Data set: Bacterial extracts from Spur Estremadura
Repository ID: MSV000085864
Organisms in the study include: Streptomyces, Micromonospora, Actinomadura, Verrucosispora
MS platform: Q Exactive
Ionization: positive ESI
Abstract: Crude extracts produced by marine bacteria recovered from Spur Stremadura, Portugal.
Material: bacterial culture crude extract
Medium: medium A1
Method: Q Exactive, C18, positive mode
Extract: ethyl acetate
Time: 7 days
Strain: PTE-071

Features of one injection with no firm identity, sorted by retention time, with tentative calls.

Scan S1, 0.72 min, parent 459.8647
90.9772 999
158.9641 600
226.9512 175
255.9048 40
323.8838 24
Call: Reads as inorganic or metal-containing ion. Estimated probability 0.65.

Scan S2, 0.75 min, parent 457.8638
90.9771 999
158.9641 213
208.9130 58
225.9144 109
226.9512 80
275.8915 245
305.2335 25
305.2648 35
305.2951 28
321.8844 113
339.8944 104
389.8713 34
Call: Reads as inorganic or metal-containing ion. Estimated probability 0.80.

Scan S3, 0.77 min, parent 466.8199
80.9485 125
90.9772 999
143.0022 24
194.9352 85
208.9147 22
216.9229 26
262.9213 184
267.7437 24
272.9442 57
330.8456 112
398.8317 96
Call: Reads as inorganic or metal-containing ion. Estimated probability 0.65.

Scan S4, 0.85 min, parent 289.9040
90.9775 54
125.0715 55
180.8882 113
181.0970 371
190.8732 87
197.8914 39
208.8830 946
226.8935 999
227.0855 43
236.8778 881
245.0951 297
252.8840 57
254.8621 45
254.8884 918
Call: Reads as inorganic or metal-containing ion. Estimated probability 0.80.

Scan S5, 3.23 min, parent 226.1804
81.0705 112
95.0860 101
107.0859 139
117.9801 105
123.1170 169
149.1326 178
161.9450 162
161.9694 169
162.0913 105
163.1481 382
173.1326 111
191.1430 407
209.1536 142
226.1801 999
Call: Ion C13H24NO2+, likely [M+NH4]+ of C13H20O2; structure open. Estimated probability 0.82.
Annotated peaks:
- 81.0705: C6H9+ (C7H15NO2 lost)
- 95.0860: C7H11+ (C6H13NO2 lost)
- 107.0859: C8H11+ (C5H13NO2 lost)
- 123.1170: C9H15+ (C4H9NO2 lost)
- 149.1326: C11H17+ (C2H7NO2 lost)
- 163.1481: C12H19+ (CH5NO2 lost)
- 173.1326: C13H17+ (2 H2O + NH3 lost)
- 191.1430: C13H19O+ (H2O + NH3 lost)
- 209.1536: C13H21O2+ (NH3 lost)
- 226.1801: C13H24NO2+ precursor

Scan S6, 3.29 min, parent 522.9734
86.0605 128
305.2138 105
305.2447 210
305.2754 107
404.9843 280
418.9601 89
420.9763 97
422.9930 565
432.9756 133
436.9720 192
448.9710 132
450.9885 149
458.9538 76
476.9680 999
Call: Reads as inorganic or metal-containing ion. Estimated probability 0.80.

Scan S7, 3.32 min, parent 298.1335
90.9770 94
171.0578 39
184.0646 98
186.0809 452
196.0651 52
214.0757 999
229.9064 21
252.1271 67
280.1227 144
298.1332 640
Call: Best ion formula, uncertain: C12H20N5O2S+. This ion alone may not settle the call. Estimated probability 0.62.
Annotated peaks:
- 184.0646: C6H10N5S+ (C6H10O2 lost)
- 186.0809: C6H12N5S+ (C6H8O2 lost)
- 196.0651: C7H10N5S+ (C5H10O2 lost)
- 214.0757: C7H12N5OS+ (C5H8O lost)
- 252.1271: C11H18N5S+ (CH2O2 lost)
- 280.1227: C12H18N5OS+ (H2O lost)
- 298.1332: C12H20N5O2S+ precursor

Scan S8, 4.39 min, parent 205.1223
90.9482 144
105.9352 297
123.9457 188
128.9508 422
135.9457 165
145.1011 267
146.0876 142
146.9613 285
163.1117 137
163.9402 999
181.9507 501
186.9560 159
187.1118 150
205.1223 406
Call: The ion is C13H17O2+. This scan alone may not settle the call. Some main peaks are unassigned, so the spectrum may be mixed.

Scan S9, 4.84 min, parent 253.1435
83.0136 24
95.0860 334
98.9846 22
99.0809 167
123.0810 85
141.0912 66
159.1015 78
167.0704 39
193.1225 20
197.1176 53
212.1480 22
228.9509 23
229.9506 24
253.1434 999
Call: Ion C14H21O4+, likely [M+H]+ of C14H20O4; structure open. Estimated probability 0.88.
Annotated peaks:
- 83.0136: C4H3O2+ (C10H18O2 lost)
- 95.0860: C7H11+ (C7H10O4 lost)
- 99.0809: C6H11O+ (C8H10O3 lost)
- 123.0810: C8H11O+ (C6H10O3 lost)
- 141.0912: C8H13O2+ (C6H8O2 lost)
- 159.1015: C8H15O3+ (C6H6O lost)
- 167.0704: C9H11O3+ (C5H10O lost)
- 193.1225: C12H17O2+ (C2H4O2 lost)
- 197.1176: C11H17O3+ (C3H4O lost)
- 253.1434: C14H21O4+ precursor

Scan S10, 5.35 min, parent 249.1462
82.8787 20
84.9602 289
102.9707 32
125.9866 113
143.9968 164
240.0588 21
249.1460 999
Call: The ion is C13H22NaO3+. This ion alone may not settle the call.

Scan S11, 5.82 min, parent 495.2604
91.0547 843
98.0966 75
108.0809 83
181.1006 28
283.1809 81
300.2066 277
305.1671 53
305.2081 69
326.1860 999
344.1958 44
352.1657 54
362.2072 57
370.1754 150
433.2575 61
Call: Ion C27H35N4O5+, likely [M+H]+ of C27H34N4O5; structure open. Estimated probability 0.74.
Annotated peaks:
- 91.0547: C7H7+
- 98.0966: C6H12N+
- 108.0809: C7H10N+
- 283.1809: C18H23N2O+
- 300.2066: C18H26N3O+ (C9H9NO4 lost)
- 326.1860: C19H24N3O2+ (C8H11NO3 lost)
- 344.1958: C19H26N3O3+ (C8H9NO2 lost)
- 352.1657: C20H22N3O3+ (C7H13NO2 lost)
- 362.2072: C19H28N3O4+ (C8H7NO lost)
- 370.1754: C20H24N3O4+ (C7H11NO lost)

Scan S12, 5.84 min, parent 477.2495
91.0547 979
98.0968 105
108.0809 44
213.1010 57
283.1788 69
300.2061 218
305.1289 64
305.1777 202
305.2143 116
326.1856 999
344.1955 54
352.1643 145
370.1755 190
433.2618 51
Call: Best ion formula, uncertain: C27H33N4O4+. Estimated probability 0.55.
Annotated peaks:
- 91.0547: C7H7+
- 98.0968: C6H12N+
- 108.0809: C7H10N+
- 305.1289: C19H17N2O2+ (C8H16N2O2 lost)
- 305.2143: C22H27N+•
- 326.1856: C19H24N3O2+ (C8H9NO2 lost)
- 370.1755: C20H24N3O4+ (C7H9N lost)
- 433.2618: C26H33N4O2+ (CO2 lost)

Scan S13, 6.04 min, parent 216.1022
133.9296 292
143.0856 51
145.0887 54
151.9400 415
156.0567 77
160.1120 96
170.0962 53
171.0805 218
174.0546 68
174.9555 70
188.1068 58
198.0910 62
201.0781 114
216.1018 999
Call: The ion is C13H14NO2+. Estimated probability 0.99.
Annotated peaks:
- 143.0856: C11H11+ (C2H3NO2 lost)
- 145.0887: C10H11N+•
- 156.0567: C11H8O+•
- 160.1120: C11H14N+ (C2O2 lost)
- 170.0962: C12H12N+ (CH2O2 lost)
- 171.0805: C12H11O+ (CH3NO lost)
- 174.0546: C10H8NO2+ (C3H6 lost)
- 188.1068: C12H14NO+ (CO lost)
- 198.0910: C13H12NO+ (H2O lost)
- 201.0781: C12H11NO2+•
- 216.1018: C13H14NO2+ precursor

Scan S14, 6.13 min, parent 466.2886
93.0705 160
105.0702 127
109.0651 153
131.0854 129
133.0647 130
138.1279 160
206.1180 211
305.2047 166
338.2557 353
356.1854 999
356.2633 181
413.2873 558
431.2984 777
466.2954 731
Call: By mass alone: 138.1279 C9H16N+, 131.0854 C10H11+, 109.0651 C7H9O+, 105.0702 C8H9+, 93.0705 C7H9+.

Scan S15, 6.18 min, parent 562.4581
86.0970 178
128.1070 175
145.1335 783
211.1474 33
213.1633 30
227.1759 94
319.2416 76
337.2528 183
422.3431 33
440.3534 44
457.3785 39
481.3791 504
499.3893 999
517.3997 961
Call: Precursor loses C2H7N to 517.3997. By mass alone: 86.0970 C5H12N+.

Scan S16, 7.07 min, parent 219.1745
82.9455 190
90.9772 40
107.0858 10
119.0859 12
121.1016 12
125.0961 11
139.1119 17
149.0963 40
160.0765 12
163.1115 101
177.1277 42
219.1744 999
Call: The ion is C15H23O+.

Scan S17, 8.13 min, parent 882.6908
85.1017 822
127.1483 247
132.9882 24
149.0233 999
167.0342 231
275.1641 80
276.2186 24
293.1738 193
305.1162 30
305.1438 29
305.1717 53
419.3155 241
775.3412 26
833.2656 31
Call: By mass alone: 127.1483 C9H19+, 85.1017 C6H13+.

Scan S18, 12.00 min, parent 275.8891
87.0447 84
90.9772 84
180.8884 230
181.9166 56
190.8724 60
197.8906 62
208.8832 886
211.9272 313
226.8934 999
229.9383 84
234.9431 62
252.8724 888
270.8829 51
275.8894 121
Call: Reads as inorganic or metal-containing ion. Estimated probability 0.80.
